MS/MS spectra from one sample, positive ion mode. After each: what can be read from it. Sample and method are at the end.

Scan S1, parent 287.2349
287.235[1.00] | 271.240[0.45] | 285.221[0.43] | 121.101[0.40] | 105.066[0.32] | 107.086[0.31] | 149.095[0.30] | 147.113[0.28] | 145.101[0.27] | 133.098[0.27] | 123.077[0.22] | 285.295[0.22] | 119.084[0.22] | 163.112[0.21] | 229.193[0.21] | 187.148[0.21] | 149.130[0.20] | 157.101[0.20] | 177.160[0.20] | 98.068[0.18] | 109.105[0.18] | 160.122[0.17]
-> Ion formula probably C20H31O+. RT = 538 s

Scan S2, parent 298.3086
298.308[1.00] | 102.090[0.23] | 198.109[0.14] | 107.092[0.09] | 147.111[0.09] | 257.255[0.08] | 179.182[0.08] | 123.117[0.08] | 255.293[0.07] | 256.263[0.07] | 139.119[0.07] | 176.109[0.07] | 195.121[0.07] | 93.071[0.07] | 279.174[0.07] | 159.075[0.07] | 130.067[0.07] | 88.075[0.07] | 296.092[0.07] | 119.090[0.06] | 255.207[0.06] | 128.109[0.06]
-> Neutral losses: C3H6 to 256.263. Ion formula probably C19H40NO+. A better scan would help confirm this. RT = 542 s

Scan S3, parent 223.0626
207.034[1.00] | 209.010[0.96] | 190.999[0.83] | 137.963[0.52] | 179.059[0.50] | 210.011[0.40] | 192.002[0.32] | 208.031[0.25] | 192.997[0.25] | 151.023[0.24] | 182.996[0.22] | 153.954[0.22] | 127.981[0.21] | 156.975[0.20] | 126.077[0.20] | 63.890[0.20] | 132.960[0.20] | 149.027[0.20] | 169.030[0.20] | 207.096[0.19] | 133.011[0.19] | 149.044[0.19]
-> Neutral losses: 3 H2O to 169.030. Ion formula probably C11H11O5+. Possibly formed in the source. Much of the strong signal is not assigned to this ion. RT = 552 s

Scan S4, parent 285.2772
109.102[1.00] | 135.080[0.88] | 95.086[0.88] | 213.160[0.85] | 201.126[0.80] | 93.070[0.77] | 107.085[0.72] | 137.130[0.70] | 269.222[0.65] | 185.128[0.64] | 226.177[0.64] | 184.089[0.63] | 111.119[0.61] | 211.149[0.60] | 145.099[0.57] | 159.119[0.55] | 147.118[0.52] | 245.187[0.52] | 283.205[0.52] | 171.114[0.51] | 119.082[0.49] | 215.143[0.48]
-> Ion formula probably C18H37O2+. A better scan would help confirm this. Much of the strong signal is not assigned to this ion. RT = 554 s

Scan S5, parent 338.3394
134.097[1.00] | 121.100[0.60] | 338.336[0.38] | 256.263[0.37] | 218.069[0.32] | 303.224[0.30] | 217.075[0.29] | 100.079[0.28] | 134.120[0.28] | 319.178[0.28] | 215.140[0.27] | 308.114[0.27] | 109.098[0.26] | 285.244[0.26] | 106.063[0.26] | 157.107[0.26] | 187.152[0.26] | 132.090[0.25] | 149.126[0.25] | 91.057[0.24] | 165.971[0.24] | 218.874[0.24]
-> Ion formula probably C22H44NO+. A better scan would help confirm this. Much of the strong signal is not assigned to this ion. RT = 559 s

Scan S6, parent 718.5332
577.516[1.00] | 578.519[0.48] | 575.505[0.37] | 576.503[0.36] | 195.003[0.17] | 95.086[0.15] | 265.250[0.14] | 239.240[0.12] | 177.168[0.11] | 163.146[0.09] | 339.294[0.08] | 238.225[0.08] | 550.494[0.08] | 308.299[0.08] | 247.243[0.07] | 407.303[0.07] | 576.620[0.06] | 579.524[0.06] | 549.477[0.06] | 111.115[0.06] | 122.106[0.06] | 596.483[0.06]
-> Neutral losses: C2H8NO4P to 577.516. The ion is C39H77NO8P+. Class: Glycerophospholipids. A better scan would help confirm this. RT = 561 s

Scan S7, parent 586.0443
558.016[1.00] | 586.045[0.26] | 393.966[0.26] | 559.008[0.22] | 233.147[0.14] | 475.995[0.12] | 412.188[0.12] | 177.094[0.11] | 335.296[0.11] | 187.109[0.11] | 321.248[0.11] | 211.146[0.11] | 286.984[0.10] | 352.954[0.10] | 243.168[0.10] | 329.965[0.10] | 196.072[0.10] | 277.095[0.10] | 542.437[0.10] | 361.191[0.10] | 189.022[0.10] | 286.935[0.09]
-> Neutral losses: C2H4 to 558.016. Candidate ion formulas, none certain: C15H23N3NaO16P2+ 0.75. If right, neutral C15H23N3O16P2, [M+Na]+. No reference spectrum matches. RT = 565 s

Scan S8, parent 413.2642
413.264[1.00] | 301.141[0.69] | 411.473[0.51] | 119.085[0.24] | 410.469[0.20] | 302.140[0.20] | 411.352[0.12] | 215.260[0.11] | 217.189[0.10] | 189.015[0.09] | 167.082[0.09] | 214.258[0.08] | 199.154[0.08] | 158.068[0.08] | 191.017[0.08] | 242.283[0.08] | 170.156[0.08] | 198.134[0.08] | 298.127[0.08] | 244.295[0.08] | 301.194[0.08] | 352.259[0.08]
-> The ion is C24H38NaO4+. A better scan would help confirm this. RT = 566 s

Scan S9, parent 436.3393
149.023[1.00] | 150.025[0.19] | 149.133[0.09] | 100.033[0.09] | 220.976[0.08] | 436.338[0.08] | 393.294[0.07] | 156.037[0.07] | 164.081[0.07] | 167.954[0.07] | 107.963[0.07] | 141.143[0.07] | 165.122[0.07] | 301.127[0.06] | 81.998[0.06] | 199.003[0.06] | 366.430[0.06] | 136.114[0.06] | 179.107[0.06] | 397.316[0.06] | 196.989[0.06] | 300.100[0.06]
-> Ion formula probably C26H46NO4+. A better scan would help confirm this. RT = 567 s.
Chance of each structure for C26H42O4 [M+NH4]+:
- Diisononyl phthalate, CC(C)CCCCCCOC(=O)c1ccccc1C(=O)OCCCCCCC(C)C: 0.13
- Octyl decyl phthalate, CCCCCCCCCCOC(=O)c1ccccc1C(=O)OCCCCCCCC: 0.05
- Dinonyl phthalate, CCCCCCCCCOC(=O)c1ccccc1C(=O)OCCCCCCCCC: 0.05
- something else: 0.77

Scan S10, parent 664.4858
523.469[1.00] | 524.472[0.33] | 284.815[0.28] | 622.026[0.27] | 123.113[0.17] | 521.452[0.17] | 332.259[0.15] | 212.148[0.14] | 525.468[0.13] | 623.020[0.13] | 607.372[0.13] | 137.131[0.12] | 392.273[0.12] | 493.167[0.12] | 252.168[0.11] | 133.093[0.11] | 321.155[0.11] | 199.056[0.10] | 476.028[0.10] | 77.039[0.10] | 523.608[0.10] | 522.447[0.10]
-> Neutral losses: C2H8NO4P to 523.469. A weak lead: PE 30:0, C35H70NO8P, [M+H]+. RT = 570 s

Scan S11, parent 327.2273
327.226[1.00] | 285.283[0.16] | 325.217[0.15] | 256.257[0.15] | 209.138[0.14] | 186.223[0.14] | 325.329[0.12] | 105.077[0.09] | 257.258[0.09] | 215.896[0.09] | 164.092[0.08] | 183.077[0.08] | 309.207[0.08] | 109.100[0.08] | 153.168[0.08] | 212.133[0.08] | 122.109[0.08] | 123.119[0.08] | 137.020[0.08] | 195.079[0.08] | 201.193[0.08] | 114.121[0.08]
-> Ion formula probably C20H32NaO2+. This ion alone may not settle the call. RT = 572 s

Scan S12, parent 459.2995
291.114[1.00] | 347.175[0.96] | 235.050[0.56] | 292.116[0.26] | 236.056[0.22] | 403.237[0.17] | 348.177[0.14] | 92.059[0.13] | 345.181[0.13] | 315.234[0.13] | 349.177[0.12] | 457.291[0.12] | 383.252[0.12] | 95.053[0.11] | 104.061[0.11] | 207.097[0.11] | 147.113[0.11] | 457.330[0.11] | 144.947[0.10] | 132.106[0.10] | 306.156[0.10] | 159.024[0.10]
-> Neutral losses: C4H8 to 403.237. [M+Na]+ of C28H40N2O2; best candidate, uncertain: Bialamicol, C=CCc1cc(-c2cc(CC=C)c(O)c(CN(CC)CC)c2)cc(CN(CC)CC)c1O. A better scan would help confirm this. RT = 573 s.
Chance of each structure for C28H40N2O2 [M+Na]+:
- Bialamicol, C=CCc1cc(-c2cc(CC=C)c(O)c(CN(CC)CC)c2)cc(CN(CC)CC)c1O: 0.55
- something else: 0.45

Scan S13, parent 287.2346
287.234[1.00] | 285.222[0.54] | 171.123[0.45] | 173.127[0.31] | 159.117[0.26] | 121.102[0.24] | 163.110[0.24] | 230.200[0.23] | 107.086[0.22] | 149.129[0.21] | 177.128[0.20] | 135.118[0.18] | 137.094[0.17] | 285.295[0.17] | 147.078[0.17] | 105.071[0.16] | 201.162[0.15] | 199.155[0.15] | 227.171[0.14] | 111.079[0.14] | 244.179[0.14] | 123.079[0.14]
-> The ion is C20H31O+. A better scan would help confirm this. RT = 574 s

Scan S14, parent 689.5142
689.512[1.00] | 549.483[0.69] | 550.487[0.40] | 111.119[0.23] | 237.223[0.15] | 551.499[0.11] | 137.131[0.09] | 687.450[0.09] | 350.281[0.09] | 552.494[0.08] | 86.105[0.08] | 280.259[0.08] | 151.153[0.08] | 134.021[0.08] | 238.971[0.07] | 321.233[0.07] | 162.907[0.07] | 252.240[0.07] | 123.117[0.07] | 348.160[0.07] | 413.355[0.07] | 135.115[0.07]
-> Ion formula probably C38H74O8P+. Class: Glycerophospholipids. RT = 575 s.
Chance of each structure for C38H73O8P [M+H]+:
- CCCCCCC=CCCCCCCCC(=O)OC(COC(=O)CCCCCCCCCCCCCCC)COP(=O)(O)OCCC: 0.21
- CCCCCCC=CCCCCCCCC(=O)OC(COC(=O)CCCCCCCCCCCCCCCCC)COP(=O)(O)OC: 0.03
- CCCCCC=CCCCCCCCC(=O)OC(COC(=O)CCCCCCCCCCCCCCCCC)COP(=O)(O)OCC: 0.03
- something else: 0.73

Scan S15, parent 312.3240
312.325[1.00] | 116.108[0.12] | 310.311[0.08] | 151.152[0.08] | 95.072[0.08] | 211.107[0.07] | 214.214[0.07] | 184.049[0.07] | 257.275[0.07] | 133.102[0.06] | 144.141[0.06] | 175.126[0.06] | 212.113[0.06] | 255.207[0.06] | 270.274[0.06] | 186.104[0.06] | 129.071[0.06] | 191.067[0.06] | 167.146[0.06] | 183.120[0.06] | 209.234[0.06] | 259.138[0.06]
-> Ion formula probably C20H42NO+. A better scan would help confirm this. RT = 577 s

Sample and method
Source given for the study: environmental samples
Acquired on: maXis
Preparation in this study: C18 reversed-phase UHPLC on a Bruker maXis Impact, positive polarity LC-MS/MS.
Material: bacterial isolate
Setting: cave
Data set: Cave Bacteria Metabolic Profiling
